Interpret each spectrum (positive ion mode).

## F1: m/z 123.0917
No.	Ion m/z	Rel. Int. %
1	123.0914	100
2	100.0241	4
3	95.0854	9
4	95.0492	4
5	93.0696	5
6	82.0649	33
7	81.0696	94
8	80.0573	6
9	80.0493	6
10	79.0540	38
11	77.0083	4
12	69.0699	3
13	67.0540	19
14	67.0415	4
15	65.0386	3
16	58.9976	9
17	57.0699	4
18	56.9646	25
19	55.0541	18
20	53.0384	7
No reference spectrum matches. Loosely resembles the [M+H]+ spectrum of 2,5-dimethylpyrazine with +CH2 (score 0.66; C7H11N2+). Formula candidates: C7H11N2+ (73% of fragment height). By mass alone: 95.0854 C7H11+, 93.0696 C7H9+, 82.0649 C5H8N+, 81.0696 C6H9+, 80.0493 C5H6N+, 79.0540 C6H7+, 67.0540 C5H7+, 55.0541 C4H7+, 53.0384 C4H5+. It comes off at 12.6 min.

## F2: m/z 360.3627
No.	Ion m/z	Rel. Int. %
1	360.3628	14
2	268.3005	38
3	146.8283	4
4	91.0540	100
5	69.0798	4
[M]+ of C25H46N; probably Cetalkonium, CCCCCCCCCCCCCCCC[N+](C)(C)Cc1ccccc1 or a near isomer. Likely class: Benzene and substituted derivatives. It comes off at 12.9 min.
Chance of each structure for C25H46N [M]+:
  Cetalkonium, CCCCCCCCCCCCCCCC[N+](C)(C)Cc1ccccc1 71%
  benzyl(trihexyl)azanium, CCCCCC[N+](CCCCCC)(CCCCCC)Cc1ccccc1 5%
  something else 24%
Assigned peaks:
  360.3628 C25H46N+ precursor
  268.3005 C18H38N+ (loss of C7H8)
  91.0540 C7H7+

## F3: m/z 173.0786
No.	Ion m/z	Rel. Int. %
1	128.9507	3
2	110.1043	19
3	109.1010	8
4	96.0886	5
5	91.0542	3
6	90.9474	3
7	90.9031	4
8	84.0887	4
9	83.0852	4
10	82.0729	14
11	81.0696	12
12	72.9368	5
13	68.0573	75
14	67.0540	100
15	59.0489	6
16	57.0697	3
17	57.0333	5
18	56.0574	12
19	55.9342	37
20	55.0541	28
Ion C6H14NaO4+, likely [M+Na]+ of C6H14O4; structure open. Some main peaks are unassigned, so the spectrum may be mixed. It comes off at 13.2 min.

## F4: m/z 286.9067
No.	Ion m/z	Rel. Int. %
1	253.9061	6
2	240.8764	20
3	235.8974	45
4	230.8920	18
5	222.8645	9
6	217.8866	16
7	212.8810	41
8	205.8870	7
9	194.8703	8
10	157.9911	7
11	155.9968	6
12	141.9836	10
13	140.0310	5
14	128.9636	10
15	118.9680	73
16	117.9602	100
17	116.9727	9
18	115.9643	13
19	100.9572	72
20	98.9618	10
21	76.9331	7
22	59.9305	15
Reads as inorganic or metal-containing ion. It comes off at 13.2 min.

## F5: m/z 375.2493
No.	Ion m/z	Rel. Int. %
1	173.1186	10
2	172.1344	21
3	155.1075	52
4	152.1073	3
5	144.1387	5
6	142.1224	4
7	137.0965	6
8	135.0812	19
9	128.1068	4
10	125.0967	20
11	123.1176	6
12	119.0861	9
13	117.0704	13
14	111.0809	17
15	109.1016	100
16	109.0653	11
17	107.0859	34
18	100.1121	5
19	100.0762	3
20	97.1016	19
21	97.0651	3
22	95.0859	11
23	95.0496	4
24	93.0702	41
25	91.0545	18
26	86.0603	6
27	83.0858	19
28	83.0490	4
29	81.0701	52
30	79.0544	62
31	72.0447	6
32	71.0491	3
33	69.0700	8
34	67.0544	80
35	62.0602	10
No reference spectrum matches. Formula candidates: C18H35N2O6+ (67% of fragment height). By mass alone: 137.0965 C9H13O+, 109.1016 C8H13+, 109.0653 C7H9O+, 107.0859 C8H11+, 97.1016 C7H13+, 95.0859 C7H11+, 93.0702 C7H9+, 91.0545 C7H7+, 86.0603 C4H8NO+, 83.0858 C6H11+, 81.0701 C6H9+, 79.0544 C6H7+, 72.0447 C3H6NO+, 69.0700 C5H9+, 67.0544 C5H7+, 62.0602 C2H8NO+. Commonly read as 91.0545 (benzyl or tropylium), though other structures fit. It comes off at 13.2 min.

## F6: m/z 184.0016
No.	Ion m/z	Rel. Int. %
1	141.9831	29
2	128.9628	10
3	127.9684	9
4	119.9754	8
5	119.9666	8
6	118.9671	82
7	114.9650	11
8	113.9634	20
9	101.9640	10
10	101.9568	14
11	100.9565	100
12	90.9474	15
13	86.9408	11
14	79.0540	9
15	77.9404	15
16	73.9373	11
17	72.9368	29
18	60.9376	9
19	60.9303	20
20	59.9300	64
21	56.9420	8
Reads as inorganic or metal-containing ion. It comes off at 13.3 min.

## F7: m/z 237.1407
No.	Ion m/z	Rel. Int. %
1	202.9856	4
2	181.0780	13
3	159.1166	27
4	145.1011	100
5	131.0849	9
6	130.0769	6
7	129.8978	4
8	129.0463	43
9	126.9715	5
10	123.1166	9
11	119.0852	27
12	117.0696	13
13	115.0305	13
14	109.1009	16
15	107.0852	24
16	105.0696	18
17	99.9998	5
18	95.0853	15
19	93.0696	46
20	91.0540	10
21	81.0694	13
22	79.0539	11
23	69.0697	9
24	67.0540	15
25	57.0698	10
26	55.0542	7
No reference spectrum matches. Formula candidates: C15H22Cl+ (100% of fragment height). Mass differences fit C4H8 to 181.0780. By mass alone: 159.1166 C12H15+, 145.1011 C11H13+, 131.0849 C10H11+, 123.1166 C9H15+, 119.0852 C9H11+, 117.0696 C9H9+, 109.1009 C8H13+, 107.0852 C8H11+, 105.0696 C8H9+, 95.0853 C7H11+, 93.0696 C7H9+, 91.0540 C7H7+, 81.0694 C6H9+, 79.0539 C6H7+, 69.0697 C5H9+, 67.0540 C5H7+, 57.0698 C4H9+, 55.0542 C4H7+. It comes off at 13.4 min.

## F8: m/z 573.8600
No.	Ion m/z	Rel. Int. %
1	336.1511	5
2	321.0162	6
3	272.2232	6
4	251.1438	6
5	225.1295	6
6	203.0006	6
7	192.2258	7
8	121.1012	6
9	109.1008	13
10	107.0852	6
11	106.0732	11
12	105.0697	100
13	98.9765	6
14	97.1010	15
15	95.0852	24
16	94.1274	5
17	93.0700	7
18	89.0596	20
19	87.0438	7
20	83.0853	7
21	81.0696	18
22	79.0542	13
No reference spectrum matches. No confident formula. By mass alone: 121.1012 C9H13+, 109.1008 C8H13+, 107.0852 C8H11+, 105.0697 C8H9+, 97.1010 C7H13+, 95.0852 C7H11+, 93.0700 C7H9+, 89.0596 C4H9O2+, 87.0438 C4H7O2+, 83.0853 C6H11+, 81.0696 C6H9+, 79.0542 C6H7+. Commonly read as 89.0596 (polyethylene glycol unit), though other structures fit. It comes off at 13.6 min.

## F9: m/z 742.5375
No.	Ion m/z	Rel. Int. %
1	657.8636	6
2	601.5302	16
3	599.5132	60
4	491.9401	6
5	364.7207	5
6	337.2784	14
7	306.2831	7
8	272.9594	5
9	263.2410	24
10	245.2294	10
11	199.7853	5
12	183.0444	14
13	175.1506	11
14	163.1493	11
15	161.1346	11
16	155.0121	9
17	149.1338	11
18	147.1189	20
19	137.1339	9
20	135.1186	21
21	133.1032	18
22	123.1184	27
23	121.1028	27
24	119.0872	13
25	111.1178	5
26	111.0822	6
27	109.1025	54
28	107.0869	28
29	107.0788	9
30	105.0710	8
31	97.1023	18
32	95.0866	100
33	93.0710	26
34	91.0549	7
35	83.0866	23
Composition C41H77NO8P+; not identified further. It comes off at 13.7 min.

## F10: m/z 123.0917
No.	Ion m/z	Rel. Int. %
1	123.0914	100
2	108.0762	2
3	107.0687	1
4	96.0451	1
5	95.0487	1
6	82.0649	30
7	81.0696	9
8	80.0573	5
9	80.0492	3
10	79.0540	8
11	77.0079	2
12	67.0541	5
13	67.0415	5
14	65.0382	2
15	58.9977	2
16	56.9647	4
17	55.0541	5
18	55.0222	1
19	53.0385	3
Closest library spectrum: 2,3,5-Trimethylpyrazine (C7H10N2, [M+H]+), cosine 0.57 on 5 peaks; too weak to name it. Formula candidates: C7H11N2+ (64% of fragment height). The first would be C7H10N2 as [M+H]+. If C7H11N2+: main product ions: 82.0649 C5H8N+, 81.0696 C6H9+, 80.0492 C5H6N+, 79.0540 C6H7+, 67.0541 C5H7+, 65.0382 C5H5+, 55.0541 C4H7+, 53.0385 C4H5+. It comes off at 14.0 min.

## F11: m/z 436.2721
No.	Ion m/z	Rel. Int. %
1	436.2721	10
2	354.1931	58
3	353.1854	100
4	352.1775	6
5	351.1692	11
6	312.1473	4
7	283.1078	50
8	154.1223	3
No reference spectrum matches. Formula candidates: C23H39N3O3P+ (85% of fragment height); C21H42NO6S+ (82% of fragment height). The first would be C23H38N3O3P as [M+H]+. If C23H39N3O3P+: fragment formulas: 354.1931 C17H29N3O3P+, 352.1775 C17H27N3O3P+. It comes off at 14.4 min.

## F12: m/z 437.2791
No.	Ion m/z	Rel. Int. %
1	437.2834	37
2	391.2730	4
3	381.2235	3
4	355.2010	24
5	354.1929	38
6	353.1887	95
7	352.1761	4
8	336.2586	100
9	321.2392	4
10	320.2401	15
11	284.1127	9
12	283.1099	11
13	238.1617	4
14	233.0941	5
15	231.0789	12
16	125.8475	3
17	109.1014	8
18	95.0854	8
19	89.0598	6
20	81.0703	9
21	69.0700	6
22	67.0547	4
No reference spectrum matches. No confident formula. By mass alone: 109.1014 C8H13+, 95.0854 C7H11+, 89.0598 C4H9O2+, 81.0703 C6H9+, 69.0700 C5H9+. It comes off at 14.4 min.

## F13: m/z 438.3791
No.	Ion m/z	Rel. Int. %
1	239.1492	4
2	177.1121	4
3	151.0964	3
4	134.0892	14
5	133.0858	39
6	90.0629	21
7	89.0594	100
Ion C23H52NO6+, likely [M+NH4]+ of C23H48O6; structure open. Likely class: Organooxygen compounds. It comes off at 14.4 min.
Chance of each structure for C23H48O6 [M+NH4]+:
  2-[2-[2-[2-(2-tridecoxyethoxy)ethoxy]ethoxy]ethoxy]ethanol, CCCCCCCCCCCCCOCCOCCOCCOCCOCCO 10%
  CCCCCCCCCCCC(C)OCCOCCOCCOCCOCCO (in silico) 7%
  something else 83%

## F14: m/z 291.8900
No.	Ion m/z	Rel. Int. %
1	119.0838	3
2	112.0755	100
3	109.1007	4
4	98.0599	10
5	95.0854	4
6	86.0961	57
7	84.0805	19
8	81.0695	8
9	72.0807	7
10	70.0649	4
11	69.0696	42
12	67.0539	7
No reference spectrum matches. No confident formula. By mass alone: 86.0961 C5H12N+, 84.0805 C5H10N+, 81.0695 C6H9+, 72.0807 C4H10N+, 69.0696 C5H9+, 67.0539 C5H7+. Commonly read as 86.0961 (leucine or isoleucine immonium), 84.0805 (lysine or pipecolate immonium), though other structures fit. It comes off at 14.5 min.

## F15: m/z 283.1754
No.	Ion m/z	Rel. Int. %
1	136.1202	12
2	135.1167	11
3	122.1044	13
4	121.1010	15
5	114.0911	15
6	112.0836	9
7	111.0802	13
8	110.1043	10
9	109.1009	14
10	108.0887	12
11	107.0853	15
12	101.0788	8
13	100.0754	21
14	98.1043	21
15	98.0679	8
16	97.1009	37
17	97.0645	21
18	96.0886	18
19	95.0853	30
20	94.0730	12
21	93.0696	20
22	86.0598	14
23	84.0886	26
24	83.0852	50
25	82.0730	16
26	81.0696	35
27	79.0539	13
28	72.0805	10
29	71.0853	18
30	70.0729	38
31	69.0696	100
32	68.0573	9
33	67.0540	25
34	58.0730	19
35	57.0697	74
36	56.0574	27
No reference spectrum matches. No confident formula. By mass alone: 114.0911 C6H12NO+, 100.0754 C5H10NO+, 86.0598 C4H8NO+, 83.0852 C6H11+, 81.0696 C6H9+, 79.0539 C6H7+, 72.0805 C4H10N+, 71.0853 C5H11+, 69.0696 C5H9+, 67.0540 C5H7+, 57.0697 C4H9+. It comes off at 14.8 min.

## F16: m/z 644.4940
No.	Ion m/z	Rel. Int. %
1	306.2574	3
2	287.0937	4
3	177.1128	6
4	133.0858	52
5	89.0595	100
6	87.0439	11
Ion C32H70NO11+, likely [M+NH4]+ of C32H66O11; structure open. Likely class: Organooxygen compounds. It comes off at 14.9 min.
Chance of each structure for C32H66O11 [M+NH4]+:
  CCCCCCCCCCCCOCCOCCOCCOCCOCCOCCOCCOCCOCCOCCO 20%
  CC(C)CC(C)CC(CC(C)C)OCCOCCOCCOCCOCCOCCOCCOCCOCCOCCO 6%
  CCCCCCCCCCC(C)OCCOCCOCCOCCOCCOCCOCCOCCOCCOCCO (in silico) 4%
  something else 70%
Assigned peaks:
  177.1128 C8H17O4+
  133.0858 C6H13O3+
  89.0595 C4H9O2+
  87.0439 C4H7O2+

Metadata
Organism or sample type: Piper
Instrument: Orbitrap ID-X
Preparation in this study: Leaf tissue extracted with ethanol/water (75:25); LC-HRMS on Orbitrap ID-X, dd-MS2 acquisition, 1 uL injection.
Material: leaf
Method: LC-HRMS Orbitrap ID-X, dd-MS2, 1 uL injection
Extract: ethanol/water 75:25
Data set: Piper Plants LC-HRMS Screening
